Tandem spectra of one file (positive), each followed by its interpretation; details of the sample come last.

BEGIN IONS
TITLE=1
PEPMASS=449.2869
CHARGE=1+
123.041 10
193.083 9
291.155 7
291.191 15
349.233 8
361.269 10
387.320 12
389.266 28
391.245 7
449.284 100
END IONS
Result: Best ion formula, uncertain: C24H42NaO6+. A better scan would help confirm this. RT = 564 s.
Peak formulas, by exact mass: 449.284 = C24H42NaO6+ precursor; 389.266 = C22H38NaO4+ (loss of C2H4O2); 361.269 = C21H38NaO3+ (loss of C3H4O3); 349.233 = C19H34NaO4+ (loss of C5H8O2); 291.191 = C16H28NaO3+ (loss of C8H14O3); 291.155 = C15H24NaO4+ (loss of C9H18O2); 193.083 = C9H14NaO3+; 123.041 = C5H8NaO2+

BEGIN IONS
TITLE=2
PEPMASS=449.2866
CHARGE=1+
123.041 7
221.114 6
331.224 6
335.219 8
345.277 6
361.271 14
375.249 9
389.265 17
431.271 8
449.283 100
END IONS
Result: Best ion formula, uncertain: C24H42NaO6+. A better scan would help confirm this. RT = 566 s.
Peak formulas, by exact mass: 449.283 = C24H42NaO6+ precursor; 389.265 = C22H38NaO4+ (loss of C2H4O2); 221.114 = C11H18NaO3+; 123.041 = C5H8NaO2+

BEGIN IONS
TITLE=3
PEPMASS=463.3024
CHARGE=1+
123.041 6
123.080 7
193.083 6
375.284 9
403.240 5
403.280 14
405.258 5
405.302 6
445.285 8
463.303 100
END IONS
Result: Best ion formula, uncertain: C25H44NaO6+. RT = 580 s.
Peak formulas, by exact mass: 463.303 = C25H44NaO6+ precursor; 405.258 = C22H38NaO5+ (loss of C3H6O); 403.280 = C23H40NaO4+ (loss of C2H4O2); 375.284 = C22H40NaO3+ (loss of C3H4O3); 193.083 = C9H14NaO3+; 123.041 = C5H8NaO2+

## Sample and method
Acquired on: LTQ Orbitrap Elite
Sample metadata: run type: standard; material: sea spray aerosol on filter
Study: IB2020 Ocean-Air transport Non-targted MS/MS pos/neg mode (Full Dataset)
